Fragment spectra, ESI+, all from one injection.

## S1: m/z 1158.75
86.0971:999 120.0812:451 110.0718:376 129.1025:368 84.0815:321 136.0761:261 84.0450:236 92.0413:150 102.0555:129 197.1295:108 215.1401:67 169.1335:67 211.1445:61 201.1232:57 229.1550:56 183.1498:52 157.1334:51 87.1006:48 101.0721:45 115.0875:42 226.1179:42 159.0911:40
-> Small ions: 136.0761 C8H10NO+, 110.0718 C5H8N3+, 102.0555 C4H8NO2+, 86.0971 C5H12N+, 84.0815 C5H10N+, 84.0450 C4H6NO+. Eluted at 10.0 min.

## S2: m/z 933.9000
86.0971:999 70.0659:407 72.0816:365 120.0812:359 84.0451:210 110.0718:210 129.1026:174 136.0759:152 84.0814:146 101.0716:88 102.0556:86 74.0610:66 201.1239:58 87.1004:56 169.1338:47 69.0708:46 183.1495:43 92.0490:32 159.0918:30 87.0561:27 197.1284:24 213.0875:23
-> Small ions: 136.0759 C8H10NO+, 102.0556 C4H8NO2+, 101.0716 C4H9N2O+, 86.0971 C5H12N+, 84.0814 C5H10N+, 84.0451 C4H6NO+, 72.0816 C4H10N+, 70.0659 C4H8N+. Eluted at 10.0 min.

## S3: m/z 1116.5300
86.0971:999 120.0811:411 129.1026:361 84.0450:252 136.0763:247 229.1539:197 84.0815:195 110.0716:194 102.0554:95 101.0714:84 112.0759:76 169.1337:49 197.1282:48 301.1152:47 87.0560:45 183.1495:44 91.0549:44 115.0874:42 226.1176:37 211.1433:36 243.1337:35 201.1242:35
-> Small ions: 136.0763 C8H10NO+, 112.0759 C6H10NO+, 110.0716 C5H8N3+, 102.0554 C4H8NO2+, 101.0714 C4H9N2O+, 86.0971 C5H12N+, 84.0815 C5H10N+, 84.0450 C4H6NO+. Eluted at 10.0 min.

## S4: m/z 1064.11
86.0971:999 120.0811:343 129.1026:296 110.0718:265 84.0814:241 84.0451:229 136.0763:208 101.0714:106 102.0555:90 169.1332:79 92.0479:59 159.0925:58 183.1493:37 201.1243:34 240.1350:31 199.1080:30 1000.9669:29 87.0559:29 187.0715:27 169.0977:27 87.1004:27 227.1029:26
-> Small ions: 159.0925 C10H11N2+, 136.0763 C8H10NO+, 102.0555 C4H8NO2+, 101.0714 C4H9N2O+, 86.0971 C5H12N+, 84.0814 C5H10N+, 84.0451 C4H6NO+. Eluted at 10.0 min.

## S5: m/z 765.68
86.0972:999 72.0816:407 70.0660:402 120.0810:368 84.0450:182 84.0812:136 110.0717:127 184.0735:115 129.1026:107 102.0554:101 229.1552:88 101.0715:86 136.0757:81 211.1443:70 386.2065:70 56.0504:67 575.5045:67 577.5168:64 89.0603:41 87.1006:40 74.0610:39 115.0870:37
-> Small ions: 110.0717 C5H8N3+, 102.0554 C4H8NO2+, 101.0715 C4H9N2O+, 86.0972 C5H12N+, 84.0812 C5H10N+, 84.0450 C4H6NO+, 72.0816 C4H10N+, 70.0660 C4H8N+. Eluted at 10.0 min.

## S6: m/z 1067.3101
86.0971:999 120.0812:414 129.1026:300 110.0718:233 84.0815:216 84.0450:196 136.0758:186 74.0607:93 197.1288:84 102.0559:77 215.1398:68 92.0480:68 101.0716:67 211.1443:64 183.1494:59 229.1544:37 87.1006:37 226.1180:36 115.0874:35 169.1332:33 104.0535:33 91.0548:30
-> Small ions: 102.0559 C4H8NO2+, 101.0716 C4H9N2O+, 86.0971 C5H12N+, 84.0815 C5H10N+, 84.0450 C4H6NO+, 74.0607 C3H8NO+. Eluted at 10.0 min.

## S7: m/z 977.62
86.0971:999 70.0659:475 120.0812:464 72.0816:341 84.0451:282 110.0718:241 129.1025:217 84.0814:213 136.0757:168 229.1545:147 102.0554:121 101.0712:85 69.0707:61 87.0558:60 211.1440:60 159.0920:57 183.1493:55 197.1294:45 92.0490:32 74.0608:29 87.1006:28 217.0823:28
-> Small ions: 102.0554 C4H8NO2+, 101.0712 C4H9N2O+, 86.0971 C5H12N+, 84.0814 C5H10N+, 84.0451 C4H6NO+, 72.0816 C4H10N+, 70.0659 C4H8N+, 69.0707 C5H9+. Eluted at 10.0 min.

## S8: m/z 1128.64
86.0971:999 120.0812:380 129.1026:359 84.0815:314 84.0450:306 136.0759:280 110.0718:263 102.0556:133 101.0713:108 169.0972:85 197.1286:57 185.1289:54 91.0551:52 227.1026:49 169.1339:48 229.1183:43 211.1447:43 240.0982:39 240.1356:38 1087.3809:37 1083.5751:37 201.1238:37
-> Small ions: 136.0759 C8H10NO+, 102.0556 C4H8NO2+, 101.0713 C4H9N2O+, 91.0551 C7H7+, 86.0971 C5H12N+, 84.0815 C5H10N+, 84.0450 C4H6NO+. Eluted at 10.0 min.

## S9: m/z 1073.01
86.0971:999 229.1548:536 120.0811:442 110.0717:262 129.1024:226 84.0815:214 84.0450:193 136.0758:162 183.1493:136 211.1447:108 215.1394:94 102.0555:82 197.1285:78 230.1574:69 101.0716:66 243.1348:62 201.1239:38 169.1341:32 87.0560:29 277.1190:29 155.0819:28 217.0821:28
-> Small ions: 110.0717 C5H8N3+, 102.0555 C4H8NO2+, 101.0716 C4H9N2O+, 86.0971 C5H12N+, 84.0815 C5H10N+, 84.0450 C4H6NO+. Eluted at 10.0 min.

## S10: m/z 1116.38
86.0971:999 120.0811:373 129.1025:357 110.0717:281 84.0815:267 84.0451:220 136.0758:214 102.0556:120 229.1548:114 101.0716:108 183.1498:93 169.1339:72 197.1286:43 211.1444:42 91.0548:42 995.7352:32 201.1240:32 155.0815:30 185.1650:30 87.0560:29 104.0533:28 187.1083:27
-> Small ions: 169.1339 C9H17N2O+, 110.0717 C5H8N3+, 102.0556 C4H8NO2+, 101.0716 C4H9N2O+, 86.0971 C5H12N+, 84.0815 C5H10N+, 84.0451 C4H6NO+. Eluted at 10.0 min.

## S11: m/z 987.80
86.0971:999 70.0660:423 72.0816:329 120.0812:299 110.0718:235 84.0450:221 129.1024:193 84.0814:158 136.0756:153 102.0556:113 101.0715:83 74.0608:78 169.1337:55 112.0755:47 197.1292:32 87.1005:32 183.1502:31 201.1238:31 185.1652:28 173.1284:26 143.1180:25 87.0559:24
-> Small ions: 102.0556 C4H8NO2+, 101.0715 C4H9N2O+, 86.0971 C5H12N+, 84.0814 C5H10N+, 84.0450 C4H6NO+, 74.0608 C3H8NO+, 72.0816 C4H10N+, 70.0660 C4H8N+. Eluted at 10.0 min.

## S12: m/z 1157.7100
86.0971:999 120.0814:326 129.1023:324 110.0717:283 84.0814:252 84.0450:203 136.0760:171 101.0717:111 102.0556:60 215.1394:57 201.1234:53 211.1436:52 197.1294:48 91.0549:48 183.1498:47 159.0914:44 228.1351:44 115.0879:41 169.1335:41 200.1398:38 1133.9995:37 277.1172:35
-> Small ions: 136.0760 C8H10NO+, 110.0717 C5H8N3+, 102.0556 C4H8NO2+, 101.0717 C4H9N2O+, 86.0971 C5H12N+, 84.0814 C5H10N+, 84.0450 C4H6NO+. Eluted at 10.0 min.

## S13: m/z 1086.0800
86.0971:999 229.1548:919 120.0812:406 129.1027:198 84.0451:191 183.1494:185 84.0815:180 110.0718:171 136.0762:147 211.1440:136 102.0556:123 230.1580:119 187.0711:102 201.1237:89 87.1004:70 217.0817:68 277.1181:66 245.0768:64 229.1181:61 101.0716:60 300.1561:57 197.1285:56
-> Small ions: 136.0762 C8H10NO+, 102.0556 C4H8NO2+, 101.0716 C4H9N2O+, 86.0971 C5H12N+, 84.0815 C5H10N+, 84.0451 C4H6NO+. Eluted at 10.0 min.

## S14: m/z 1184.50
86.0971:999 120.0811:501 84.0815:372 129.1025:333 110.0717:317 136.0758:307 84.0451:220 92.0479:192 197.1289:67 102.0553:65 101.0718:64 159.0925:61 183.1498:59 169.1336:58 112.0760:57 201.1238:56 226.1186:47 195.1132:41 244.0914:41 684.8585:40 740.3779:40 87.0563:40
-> Small ions: 159.0925 C10H11N2+, 112.0760 C6H10NO+, 110.0717 C5H8N3+, 102.0553 C4H8NO2+, 101.0718 C4H9N2O+, 86.0971 C5H12N+, 84.0815 C5H10N+, 84.0451 C4H6NO+. Eluted at 10.0 min.

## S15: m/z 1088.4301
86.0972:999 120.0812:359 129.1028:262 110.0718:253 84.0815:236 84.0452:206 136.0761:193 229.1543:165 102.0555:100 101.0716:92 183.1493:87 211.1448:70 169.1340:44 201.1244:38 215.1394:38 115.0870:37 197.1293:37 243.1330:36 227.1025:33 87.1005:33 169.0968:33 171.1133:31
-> Small ions: 136.0761 C8H10NO+, 102.0555 C4H8NO2+, 101.0716 C4H9N2O+, 86.0972 C5H12N+, 84.0815 C5H10N+, 84.0452 C4H6NO+. Eluted at 10.0 min.

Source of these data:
Species: Nostoc punctiforme
Instrument: Q Exactive
Preparation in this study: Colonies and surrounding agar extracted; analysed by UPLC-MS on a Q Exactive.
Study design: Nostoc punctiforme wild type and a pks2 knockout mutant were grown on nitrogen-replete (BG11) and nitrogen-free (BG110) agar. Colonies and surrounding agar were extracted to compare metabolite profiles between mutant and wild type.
Genotype: pks2 knockout
Strain: ATCC 29133 (PCC 73102)
Data set: Nostoc punctiforme ATCC 29133
